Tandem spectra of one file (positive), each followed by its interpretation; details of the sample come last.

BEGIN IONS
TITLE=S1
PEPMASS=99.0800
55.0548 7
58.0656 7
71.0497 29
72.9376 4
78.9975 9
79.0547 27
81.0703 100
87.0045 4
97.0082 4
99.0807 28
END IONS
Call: Losses from the precursor: H2O to 81.0703, C2H4 to 71.0497. C6H11O+; most likely C6H10O as [M+H]+. No structure assigned. (p = 0.76). Observed at 5.8 min.
Candidates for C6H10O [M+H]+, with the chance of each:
- Cyclohexanone, O=C1CCCCC1 (0.12)
- 3-methylcyclopentanone, CC1CCC(=O)C1 (0.08)
- 4-hexen-3-one, CC=CC(=O)CC (0.07)
- something else (0.73)

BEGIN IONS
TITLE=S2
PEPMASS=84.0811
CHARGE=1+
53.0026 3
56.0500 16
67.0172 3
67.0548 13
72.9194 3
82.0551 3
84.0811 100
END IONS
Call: Losses from the precursor: NH3 to 67.0548, C2H4 to 56.0500. C5H10N+; most likely C5H9N as [M+H]+. No structure assigned. (p = 0.70). Observed at 5.9 min.
Candidates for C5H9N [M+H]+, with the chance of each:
- 2-Methylbutyronitrile, CCC(C)C#N (0.13)
- 2-ethylidenecyclopropan-1-amine, CC=C1CC1N (0.06)
- 2-methyl-3-methylideneazetidine, C=C1CNC1C (0.06)
- 2,4-dimethyl-1,2-dihydroazete, CC1=CC(C)N1 (0.04)
- N-(1-methylcyclopropyl)methanimine, C=NC1(C)CC1 (0.04)
- something else (0.67)

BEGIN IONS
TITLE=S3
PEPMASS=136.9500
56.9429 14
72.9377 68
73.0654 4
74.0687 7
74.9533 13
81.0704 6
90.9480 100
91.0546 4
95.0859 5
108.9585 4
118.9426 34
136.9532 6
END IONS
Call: Reads as inorganic or metal-containing ion. (p = 0.80). Observed at 6.9 min.

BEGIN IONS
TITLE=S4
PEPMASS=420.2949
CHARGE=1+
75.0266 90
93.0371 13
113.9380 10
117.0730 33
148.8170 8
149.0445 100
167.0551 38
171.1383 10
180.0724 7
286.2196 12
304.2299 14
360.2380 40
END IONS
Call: Candidate ion formulas, none certain: C22H46NO2S2+ (86% of fragment height). The first would be C22H45NO2S2 as [M+H]+. Observed at 3.6 min.

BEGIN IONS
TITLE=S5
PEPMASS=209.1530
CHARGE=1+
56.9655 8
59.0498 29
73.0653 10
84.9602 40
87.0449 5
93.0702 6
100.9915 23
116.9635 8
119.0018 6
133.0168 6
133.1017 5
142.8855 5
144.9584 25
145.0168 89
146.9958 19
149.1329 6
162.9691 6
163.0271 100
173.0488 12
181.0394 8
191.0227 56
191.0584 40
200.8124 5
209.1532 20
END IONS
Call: Ion formula probably C13H21O2+. This spectrum alone may not be enough to confirm it. Some main peaks are unassigned, so the spectrum may be mixed. Observed at 1.3 min.

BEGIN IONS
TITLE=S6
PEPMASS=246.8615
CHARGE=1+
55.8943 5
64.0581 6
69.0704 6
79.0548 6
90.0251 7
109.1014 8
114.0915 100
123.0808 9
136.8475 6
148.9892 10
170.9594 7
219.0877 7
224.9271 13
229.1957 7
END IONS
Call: No annotation. Observed at 5.6 min.

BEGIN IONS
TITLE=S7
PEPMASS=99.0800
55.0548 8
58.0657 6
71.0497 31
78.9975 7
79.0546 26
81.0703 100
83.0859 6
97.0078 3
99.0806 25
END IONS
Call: Losses from the precursor: H2O to 81.0703, C2H4 to 71.0497. C6H11O+; most likely C6H10O as [M+H]+. No structure assigned. (p = 0.77). Observed at 4.9 min.
Candidates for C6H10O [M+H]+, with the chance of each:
- Cyclohexanone, O=C1CCCCC1 (0.12)
- 3-methylcyclopentanone, CC1CCC(=O)C1 (0.08)
- 4-hexen-3-one, CC=CC(=O)CC (0.07)
- something else (0.73)

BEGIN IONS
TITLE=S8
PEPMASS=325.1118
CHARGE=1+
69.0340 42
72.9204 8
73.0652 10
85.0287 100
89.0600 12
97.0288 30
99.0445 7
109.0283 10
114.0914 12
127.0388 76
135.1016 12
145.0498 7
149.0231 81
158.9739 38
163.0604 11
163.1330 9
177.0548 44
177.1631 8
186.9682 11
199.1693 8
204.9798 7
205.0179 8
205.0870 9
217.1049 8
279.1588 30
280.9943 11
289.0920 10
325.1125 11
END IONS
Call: Losses from the precursor: C6H10O5 to 163.0604. C12H21O10+; most likely C12H20O10 as [M+H]+. No structure assigned. (p = 0.84). Observed at 1.8 min.
Candidates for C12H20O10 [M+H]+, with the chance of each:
- OCC1OC(OC2(CO)OC3COC2C3O)C(O)C(O)C1O (0.15)
- bis-fructose 2',1:2,1'-dianhydride, OCC1OC2(COC3(CO2)OC(CO)C(O)C3O)C(O)C1O (0.04)
- OC1C2COC3OC(COC(O2)C(O)C1O)C(O)C(O)C3O (0.03)
- OCC1OC2OC3C(OC(CO)C(O)C3O)OC2C(O)C1O (0.03)
- something else (0.75)

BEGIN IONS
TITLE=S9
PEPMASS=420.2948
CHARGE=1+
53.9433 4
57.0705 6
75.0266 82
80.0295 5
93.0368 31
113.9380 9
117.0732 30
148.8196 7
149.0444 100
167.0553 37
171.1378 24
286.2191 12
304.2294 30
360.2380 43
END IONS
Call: By mass alone: 57.0705 C4H9+. Candidate ion formulas, none certain: C22H46NO2S2+ (86% of fragment height). The first would be C22H45NO2S2 as [M+H]+. Observed at 6.2 min.

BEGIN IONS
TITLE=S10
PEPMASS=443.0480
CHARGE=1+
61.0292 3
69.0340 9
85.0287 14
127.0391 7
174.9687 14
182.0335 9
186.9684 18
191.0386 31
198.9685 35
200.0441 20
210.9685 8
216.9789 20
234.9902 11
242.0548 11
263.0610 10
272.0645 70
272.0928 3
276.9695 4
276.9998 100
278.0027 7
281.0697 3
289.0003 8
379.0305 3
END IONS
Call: By mass alone: 85.0287 C4H5O2+, 69.0340 C4H5O+. Observed at 1.5 min.

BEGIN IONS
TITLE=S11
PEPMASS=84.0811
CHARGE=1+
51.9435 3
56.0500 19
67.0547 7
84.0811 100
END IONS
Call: Losses from the precursor: NH3 to 67.0547, C2H4 to 56.0500. C5H10N+; most likely C5H9N as [M+H]+. No structure assigned. (p = 0.72). Observed at 3.2 min.
Candidates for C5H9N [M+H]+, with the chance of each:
- 2-methyl-3-methylideneazetidine, C=C1CNC1C (0.28)
- 2-Methylbutyronitrile, CCC(C)C#N (0.06)
- 2-ethylidenecyclopropan-1-amine, CC=C1CC1N (0.04)
- something else (0.62)

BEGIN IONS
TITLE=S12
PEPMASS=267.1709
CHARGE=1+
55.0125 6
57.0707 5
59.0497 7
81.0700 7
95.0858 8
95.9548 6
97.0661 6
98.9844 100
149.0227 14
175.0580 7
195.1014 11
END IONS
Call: [M+H]+ of C12H27O4P; best candidate, uncertain: Tributyl phosphate, CCCCOP(=O)(OCCCC)OCCCC. This spectrum alone may not be enough to confirm it. (p = 0.58). Observed at 5.4 min.
Candidates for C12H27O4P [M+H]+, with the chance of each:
- Tributyl phosphate, CCCCOP(=O)(OCCCC)OCCCC (0.58)
- Triisobutyl phosphate, CC(C)COP(=O)(OCC(C)C)OCC(C)C (0.06)
- something else (0.36)

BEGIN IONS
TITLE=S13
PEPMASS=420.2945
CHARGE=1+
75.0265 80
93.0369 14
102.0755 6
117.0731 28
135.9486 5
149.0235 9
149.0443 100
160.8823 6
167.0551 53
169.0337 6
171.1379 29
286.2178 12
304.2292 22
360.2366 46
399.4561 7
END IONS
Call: Candidate ion formulas, none certain: C22H46NO2S2+ (78% of fragment height). The first would be C22H45NO2S2 as [M+H]+. Observed at 2.1 min.

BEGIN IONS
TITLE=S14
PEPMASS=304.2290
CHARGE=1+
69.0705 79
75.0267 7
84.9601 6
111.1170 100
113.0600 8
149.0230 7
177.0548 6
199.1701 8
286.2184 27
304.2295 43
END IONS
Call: Losses from the precursor: H2O to 286.2184. By mass alone: 111.1170 C8H15+, 69.0705 C5H9+. Candidate ion formulas, none certain: C16H34NO2S+ (70% of fragment height). The first would be C16H33NO2S as [M+H]+. Observed at 1.0 min.

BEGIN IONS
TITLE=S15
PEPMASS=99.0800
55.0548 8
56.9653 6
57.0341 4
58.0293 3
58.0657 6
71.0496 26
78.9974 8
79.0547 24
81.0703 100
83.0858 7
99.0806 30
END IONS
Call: Losses from the precursor: H2O to 81.0703, C2H4 to 71.0496. C6H11O+; most likely C6H10O as [M+H]+. No structure assigned. (p = 0.76). Observed at 3.8 min.
Candidates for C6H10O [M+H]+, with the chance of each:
- Cyclohexanone, O=C1CCCCC1 (0.12)
- 3-methylcyclopentanone, CC1CCC(=O)C1 (0.08)
- 4-hexen-3-one, CC=CC(=O)CC (0.07)
- something else (0.73)

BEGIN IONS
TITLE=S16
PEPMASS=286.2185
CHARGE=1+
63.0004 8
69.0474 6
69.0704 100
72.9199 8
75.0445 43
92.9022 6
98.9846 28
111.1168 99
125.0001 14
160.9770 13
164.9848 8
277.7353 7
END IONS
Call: By mass alone: 111.1168 C8H15+, 75.0445 C3H7O2+, 69.0704 C5H9+. Observed at 6.7 min.

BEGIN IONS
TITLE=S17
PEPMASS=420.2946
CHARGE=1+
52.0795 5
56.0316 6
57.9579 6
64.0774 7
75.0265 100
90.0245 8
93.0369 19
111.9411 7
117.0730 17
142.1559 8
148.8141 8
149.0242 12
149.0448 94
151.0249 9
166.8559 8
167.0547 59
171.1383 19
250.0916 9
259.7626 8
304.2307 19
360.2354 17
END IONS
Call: Candidate ion formulas, none certain: C22H46NO2S2+ (61% of fragment height). The first would be C22H45NO2S2 as [M+H]+. Observed at 0.9 min.

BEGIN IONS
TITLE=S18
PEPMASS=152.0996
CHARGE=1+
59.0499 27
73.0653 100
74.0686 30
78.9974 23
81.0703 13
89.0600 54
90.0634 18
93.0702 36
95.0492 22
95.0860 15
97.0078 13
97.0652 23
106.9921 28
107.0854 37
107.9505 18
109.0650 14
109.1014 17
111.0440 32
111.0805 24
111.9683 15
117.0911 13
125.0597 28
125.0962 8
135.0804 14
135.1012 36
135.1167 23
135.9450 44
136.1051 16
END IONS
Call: Ion formula probably C6H15O4+. What was isolated is the M+1 isotope of that ion. Observed at 7.5 min.

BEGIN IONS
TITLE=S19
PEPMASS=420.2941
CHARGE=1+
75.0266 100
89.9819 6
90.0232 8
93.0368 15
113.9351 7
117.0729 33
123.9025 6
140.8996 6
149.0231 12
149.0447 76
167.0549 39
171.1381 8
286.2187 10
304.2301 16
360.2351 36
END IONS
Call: Candidate ion formulas, none certain: C22H46NO2S2+ (67% of fragment height). Observed at 4.2 min.

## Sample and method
The study covers: Bacteria, Fungi
MS platform: Q Exactive Plus
Setting: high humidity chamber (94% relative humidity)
Material: building material coupon swab
Project: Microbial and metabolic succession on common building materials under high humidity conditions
Tags: metabolomics, built environment
Repository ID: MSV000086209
